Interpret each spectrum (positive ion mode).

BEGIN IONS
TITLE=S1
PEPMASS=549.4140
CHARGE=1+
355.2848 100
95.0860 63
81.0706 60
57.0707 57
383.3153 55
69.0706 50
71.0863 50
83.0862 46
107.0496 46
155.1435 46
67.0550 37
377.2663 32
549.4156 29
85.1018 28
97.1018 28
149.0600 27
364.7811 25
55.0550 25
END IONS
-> Fragments with one fitting formula: 155.1435 C10H19O+, 107.0496 C7H7O+, 97.1018 C7H13+, 95.0860 C7H11+, 85.1018 C6H13+, 83.0862 C6H11+, 81.0706 C6H9+, 69.0706 C5H9+. It comes off at 59.3 min.

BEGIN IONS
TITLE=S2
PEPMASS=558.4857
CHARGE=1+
558.4857 100 precursor
59.0500 58 C3H7O+
117.0913 21 C6H13O2+
90.9773 3
362.7816 3
57.0343 2 C3H5O+
END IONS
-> Likely the lipid Cer 34:2;O2 (C34H65NO3, [M+Na]+). Another ion of the same compound would help confirm this. (p = 0.88). It comes off at 59.3 min.

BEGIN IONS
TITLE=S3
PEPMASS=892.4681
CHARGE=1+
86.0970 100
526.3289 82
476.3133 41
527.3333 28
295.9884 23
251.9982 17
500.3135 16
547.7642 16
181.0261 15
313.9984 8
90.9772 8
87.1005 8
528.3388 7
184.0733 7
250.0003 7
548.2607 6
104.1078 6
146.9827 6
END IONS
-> Fragments with one fitting formula: 104.1078 C5H14NO+, 86.0970 C5H12N+. It comes off at 59.3 min.

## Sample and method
Organism or sample type: Bathymodiolus brooksi
Mass spectrometer: Q Exactive
Preparation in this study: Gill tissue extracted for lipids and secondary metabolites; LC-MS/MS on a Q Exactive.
Run details: material: gill tissue
Title: Bathymodiolus comp
Tags: metabolomics
MassIVE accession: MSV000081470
